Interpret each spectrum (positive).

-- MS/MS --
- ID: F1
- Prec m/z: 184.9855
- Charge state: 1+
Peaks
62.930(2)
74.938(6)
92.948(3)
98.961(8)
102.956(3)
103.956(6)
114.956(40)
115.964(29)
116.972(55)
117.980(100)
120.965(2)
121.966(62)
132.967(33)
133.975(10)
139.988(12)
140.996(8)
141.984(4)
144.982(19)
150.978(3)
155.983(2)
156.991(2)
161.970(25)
Reads as inorganic or metal-containing ion. tR 7.4 min.

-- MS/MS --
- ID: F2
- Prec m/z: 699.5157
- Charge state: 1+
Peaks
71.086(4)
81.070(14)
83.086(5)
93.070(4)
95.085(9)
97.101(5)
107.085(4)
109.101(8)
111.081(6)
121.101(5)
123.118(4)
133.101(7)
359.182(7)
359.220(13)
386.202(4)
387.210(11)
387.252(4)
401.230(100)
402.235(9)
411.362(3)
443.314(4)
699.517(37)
Small ions: 111.081 C7H11O+, 109.101 C8H13+, 97.101 C7H13+, 95.085 C7H11+, 83.086 C6H11+, 81.070 C6H9+. tR 7.4 min.

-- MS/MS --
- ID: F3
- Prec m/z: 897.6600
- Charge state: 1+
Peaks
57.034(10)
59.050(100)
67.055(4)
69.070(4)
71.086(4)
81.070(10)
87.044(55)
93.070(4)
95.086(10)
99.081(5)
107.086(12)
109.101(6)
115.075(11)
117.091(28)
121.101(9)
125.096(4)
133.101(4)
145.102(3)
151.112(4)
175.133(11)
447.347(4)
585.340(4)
Small ions: 117.091 C6H13O2+, 109.101 C8H13+, 107.086 C8H11+, 95.086 C7H11+, 87.044 C4H7O2+, 81.070 C6H9+, 59.050 C3H7O+, 57.034 C3H5O+. tR 7.5 min.

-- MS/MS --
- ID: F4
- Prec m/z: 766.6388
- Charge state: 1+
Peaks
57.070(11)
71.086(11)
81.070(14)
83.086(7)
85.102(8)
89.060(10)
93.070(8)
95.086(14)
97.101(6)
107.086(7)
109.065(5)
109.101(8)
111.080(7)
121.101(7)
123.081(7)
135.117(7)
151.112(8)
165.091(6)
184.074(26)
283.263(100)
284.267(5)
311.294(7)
Small ions: 109.101 C8H13+, 107.086 C8H11+, 97.101 C7H13+, 95.086 C7H11+, 93.070 C7H9+, 89.060 C4H9O2+, 85.102 C6H13+, 83.086 C6H11+, 81.070 C6H9+, 71.086 C5H11+, 57.070 C4H9+. tR 7.5 min.

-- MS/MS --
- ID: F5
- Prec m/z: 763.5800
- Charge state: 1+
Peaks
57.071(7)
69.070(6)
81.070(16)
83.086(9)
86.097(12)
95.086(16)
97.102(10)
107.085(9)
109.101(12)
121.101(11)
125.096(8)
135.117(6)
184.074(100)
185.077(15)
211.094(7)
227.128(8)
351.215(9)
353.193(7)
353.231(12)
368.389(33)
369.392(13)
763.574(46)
Small ions: 109.101 C8H13+, 107.085 C8H11+, 97.102 C7H13+, 95.086 C7H11+, 86.097 C5H12N+, 83.086 C6H11+, 81.070 C6H9+, 69.070 C5H9+, 57.071 C4H9+. tR 7.4 min.

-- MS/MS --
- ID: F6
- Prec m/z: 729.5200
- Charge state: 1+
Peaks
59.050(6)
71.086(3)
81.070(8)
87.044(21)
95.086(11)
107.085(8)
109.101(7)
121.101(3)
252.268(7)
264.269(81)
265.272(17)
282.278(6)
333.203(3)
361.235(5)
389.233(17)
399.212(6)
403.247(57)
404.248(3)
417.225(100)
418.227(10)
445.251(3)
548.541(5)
Tentative formulas, best first: C39H74N2O8P+ (score 0.10, explains 90%). Small ions: 109.101 C8H13+, 107.085 C8H11+, 95.086 C7H11+, 87.044 C4H7O2+, 81.070 C6H9+, 59.050 C3H7O+. tR 7.4 min.

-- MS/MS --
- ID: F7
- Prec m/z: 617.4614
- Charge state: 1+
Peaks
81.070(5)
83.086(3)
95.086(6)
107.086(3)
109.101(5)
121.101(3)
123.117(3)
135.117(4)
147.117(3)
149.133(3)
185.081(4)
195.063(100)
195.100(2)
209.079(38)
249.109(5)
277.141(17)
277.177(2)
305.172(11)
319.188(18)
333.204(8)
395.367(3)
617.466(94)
Small ions: 95.086 C7H11+, 81.070 C6H9+. tR 7.4 min.

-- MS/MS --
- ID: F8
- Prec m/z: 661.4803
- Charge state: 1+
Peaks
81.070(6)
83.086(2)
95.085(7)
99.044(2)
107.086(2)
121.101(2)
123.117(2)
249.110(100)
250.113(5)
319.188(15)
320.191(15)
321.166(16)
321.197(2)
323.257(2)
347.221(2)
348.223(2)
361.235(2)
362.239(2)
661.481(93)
Small ions: 95.085 C7H11+, 81.070 C6H9+. tR 7.5 min.

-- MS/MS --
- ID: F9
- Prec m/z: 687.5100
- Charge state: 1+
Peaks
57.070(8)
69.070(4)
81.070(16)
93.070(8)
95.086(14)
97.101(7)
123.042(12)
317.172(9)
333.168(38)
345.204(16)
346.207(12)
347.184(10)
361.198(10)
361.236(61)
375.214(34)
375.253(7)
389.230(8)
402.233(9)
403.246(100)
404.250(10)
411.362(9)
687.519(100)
Small ions: 97.101 C7H13+, 95.086 C7H11+, 93.070 C7H9+, 81.070 C6H9+, 57.070 C4H9+. tR 7.4 min.

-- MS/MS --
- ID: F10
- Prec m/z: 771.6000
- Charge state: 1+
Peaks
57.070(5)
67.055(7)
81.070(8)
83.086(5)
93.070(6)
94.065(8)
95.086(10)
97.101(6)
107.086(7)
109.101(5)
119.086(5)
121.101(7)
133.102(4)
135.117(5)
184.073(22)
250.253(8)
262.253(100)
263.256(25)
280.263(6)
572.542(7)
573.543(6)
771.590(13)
Likely the lipid PE-Cer 41:3;O3 (C43H83N2O7P, [M+H]+). tR 7.5 min.
Peak formulas, by exact mass: 572.542 C38H70NO2+ | 280.263 C18H34NO+ | 262.253 C18H32N+ | 250.253 C17H32N+ | 184.073 C5H15NO4P+ | 119.086 C9H11+ | 109.101 C8H13+ | 107.086 C8H11+ | 97.101 C7H13+ | 95.086 C7H11+ | 94.065 C6H8N+ | 93.070 C7H9+ | 83.086 C6H11+ | 81.070 C6H9+ | 67.055 C5H7+ | 57.070 C4H9+

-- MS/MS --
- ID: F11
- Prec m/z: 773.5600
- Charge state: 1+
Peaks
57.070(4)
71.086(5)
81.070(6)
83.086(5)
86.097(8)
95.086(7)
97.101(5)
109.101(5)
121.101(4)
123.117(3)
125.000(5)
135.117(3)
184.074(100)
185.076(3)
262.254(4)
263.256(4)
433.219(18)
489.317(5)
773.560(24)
Small ions: 95.086 C7H11+, 86.097 C5H12N+, 81.070 C6H9+, 71.086 C5H11+. tR 7.4 min.

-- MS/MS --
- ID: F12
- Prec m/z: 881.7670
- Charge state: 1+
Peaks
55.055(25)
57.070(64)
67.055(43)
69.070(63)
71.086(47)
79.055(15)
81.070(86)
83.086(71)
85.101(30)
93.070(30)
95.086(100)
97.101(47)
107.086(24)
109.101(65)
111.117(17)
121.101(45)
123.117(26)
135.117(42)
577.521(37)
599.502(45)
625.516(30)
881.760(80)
Small ions: 123.117 C9H15+, 111.117 C8H15+, 109.101 C8H13+, 107.086 C8H11+, 97.101 C7H13+, 95.086 C7H11+, 93.070 C7H9+, 85.101 C6H13+, 83.086 C6H11+, 81.070 C6H9+, 79.055 C6H7+, 71.086 C5H11+, 69.070 C5H9+, 67.055 C5H7+, 57.070 C4H9+, 55.055 C4H7+. tR 7.4 min.

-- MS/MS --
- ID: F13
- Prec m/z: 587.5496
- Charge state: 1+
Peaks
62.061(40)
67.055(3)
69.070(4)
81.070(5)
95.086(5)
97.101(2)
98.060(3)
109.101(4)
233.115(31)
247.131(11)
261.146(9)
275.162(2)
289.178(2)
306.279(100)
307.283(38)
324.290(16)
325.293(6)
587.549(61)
[M+Na]+ of C36H72N2O2; a weak lead is N-[2-(hexadecanoylamino)ethyl]octadecanamide, CCCCCCCCCCCCCCCCCC(=O)NCCNC(=O)CCCCCCCCCCCCCCC or something close to it. This ion alone may not settle the call. tR 7.4 min.
Peak formulas, by exact mass: 587.549 C36H72N2NaO2+ (precursor) | 324.290 C20H38NO2+ | 95.086 C7H11+ | 81.070 C6H9+ | 69.070 C5H9+ | 62.061 C2H8NO+

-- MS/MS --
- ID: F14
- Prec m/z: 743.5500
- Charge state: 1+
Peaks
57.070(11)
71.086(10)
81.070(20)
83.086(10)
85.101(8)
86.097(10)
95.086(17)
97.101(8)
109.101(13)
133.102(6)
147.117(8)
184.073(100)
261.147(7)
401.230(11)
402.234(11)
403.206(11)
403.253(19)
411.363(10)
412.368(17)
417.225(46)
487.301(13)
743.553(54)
Small ions: 147.117 C11H15+, 109.101 C8H13+, 97.101 C7H13+, 95.086 C7H11+, 86.097 C5H12N+, 85.101 C6H13+, 83.086 C6H11+, 81.070 C6H9+, 71.086 C5H11+, 57.070 C4H9+. tR 7.4 min.

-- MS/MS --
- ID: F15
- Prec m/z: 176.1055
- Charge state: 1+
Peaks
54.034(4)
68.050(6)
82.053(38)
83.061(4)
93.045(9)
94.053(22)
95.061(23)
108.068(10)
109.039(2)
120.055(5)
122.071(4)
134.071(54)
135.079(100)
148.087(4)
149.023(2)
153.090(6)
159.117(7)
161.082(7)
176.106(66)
Ion formula probably C9H15NNaO+. This ion alone may not settle the call. tR 7.5 min.

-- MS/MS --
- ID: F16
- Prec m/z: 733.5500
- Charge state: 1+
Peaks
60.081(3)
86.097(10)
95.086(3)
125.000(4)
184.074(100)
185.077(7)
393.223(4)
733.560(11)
Ion formula probably C39H78N2O8P+. tR 7.4 min.
Peak formulas, by exact mass: 184.074 C5H15NO4P+ | 125.000 C2H6O4P+ | 86.097 C5H12N+

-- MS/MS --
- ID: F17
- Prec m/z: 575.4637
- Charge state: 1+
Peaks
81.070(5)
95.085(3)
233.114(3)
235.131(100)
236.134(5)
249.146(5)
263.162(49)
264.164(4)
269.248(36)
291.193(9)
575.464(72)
Ion formula probably C34H64NaO5+. This ion alone may not settle the call. tR 7.4 min.
Peak formulas, by exact mass: 575.464 C34H64NaO5+ (precursor) | 291.193 C16H28NaO3+ | 269.248 C17H33O2+ | 263.162 C14H24NaO3+ | 249.146 C13H22NaO3+ | 235.131 C12H20NaO3+ | 81.070 C6H9+

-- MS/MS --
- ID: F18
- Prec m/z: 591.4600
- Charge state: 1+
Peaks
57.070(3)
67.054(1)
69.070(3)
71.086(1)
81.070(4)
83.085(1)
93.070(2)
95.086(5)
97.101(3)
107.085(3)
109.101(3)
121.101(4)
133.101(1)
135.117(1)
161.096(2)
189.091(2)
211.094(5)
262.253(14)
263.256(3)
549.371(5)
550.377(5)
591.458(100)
Small ions: 109.101 C8H13+, 107.085 C8H11+, 97.101 C7H13+, 95.086 C7H11+, 93.070 C7H9+, 83.085 C6H11+, 81.070 C6H9+, 71.086 C5H11+, 69.070 C5H9+, 67.054 C5H7+, 57.070 C4H9+. tR 7.5 min.

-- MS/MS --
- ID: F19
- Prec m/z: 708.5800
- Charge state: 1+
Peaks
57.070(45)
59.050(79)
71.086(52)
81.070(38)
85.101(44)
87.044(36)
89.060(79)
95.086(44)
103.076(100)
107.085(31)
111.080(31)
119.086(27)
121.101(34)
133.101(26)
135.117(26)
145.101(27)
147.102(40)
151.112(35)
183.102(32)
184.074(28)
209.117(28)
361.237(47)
Small ions: 151.112 C10H15O+, 145.101 C11H13+, 119.086 C9H11+, 107.085 C8H11+, 103.076 C5H11O2+, 95.086 C7H11+, 89.060 C4H9O2+, 87.044 C4H7O2+, 85.101 C6H13+, 81.070 C6H9+, 71.086 C5H11+, 59.050 C3H7O+, 57.070 C4H9+. Possible markers: 89.060 (polyethylene glycol unit). tR 7.5 min.

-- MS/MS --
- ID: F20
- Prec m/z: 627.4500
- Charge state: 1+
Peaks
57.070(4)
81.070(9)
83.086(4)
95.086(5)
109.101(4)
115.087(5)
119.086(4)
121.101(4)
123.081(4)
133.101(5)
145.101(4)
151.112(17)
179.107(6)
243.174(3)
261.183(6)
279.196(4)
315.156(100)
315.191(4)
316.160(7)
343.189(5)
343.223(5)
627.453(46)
Small ions: 151.112 C10H15O+, 81.070 C6H9+. tR 7.5 min.

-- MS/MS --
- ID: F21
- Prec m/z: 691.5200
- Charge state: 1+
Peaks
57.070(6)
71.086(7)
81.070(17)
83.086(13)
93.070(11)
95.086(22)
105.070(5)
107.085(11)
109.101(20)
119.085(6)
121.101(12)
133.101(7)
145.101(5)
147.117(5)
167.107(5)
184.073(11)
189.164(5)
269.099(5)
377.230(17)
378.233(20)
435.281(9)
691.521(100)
Small ions: 147.117 C11H15+, 145.101 C11H13+, 119.085 C9H11+, 109.101 C8H13+, 107.085 C8H11+, 105.070 C8H9+, 95.086 C7H11+, 93.070 C7H9+, 83.086 C6H11+, 81.070 C6H9+, 71.086 C5H11+, 57.070 C4H9+. tR 7.5 min.

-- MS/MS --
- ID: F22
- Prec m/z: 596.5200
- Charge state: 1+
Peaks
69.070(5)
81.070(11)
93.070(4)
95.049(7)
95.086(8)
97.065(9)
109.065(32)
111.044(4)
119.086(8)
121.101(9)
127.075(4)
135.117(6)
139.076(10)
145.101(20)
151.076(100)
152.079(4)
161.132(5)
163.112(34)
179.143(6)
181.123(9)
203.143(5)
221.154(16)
Small ions: 163.112 C11H15O+, 145.101 C11H13+, 119.086 C9H11+, 109.065 C7H9O+, 95.086 C7H11+, 95.049 C6H7O+, 81.070 C6H9+. tR 7.5 min.

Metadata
Organism: Homo sapiens
MS platform: Q Exactive
Study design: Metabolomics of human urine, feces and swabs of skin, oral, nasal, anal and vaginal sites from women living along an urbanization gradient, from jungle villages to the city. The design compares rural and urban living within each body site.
Clinical group: healthy
Material: oral cavity
Extract: ethanol-water (9:1)
Method: C18 positive ESI, Q Exactive
Dataset: Amerindians UrbanizationGradient
MassIVE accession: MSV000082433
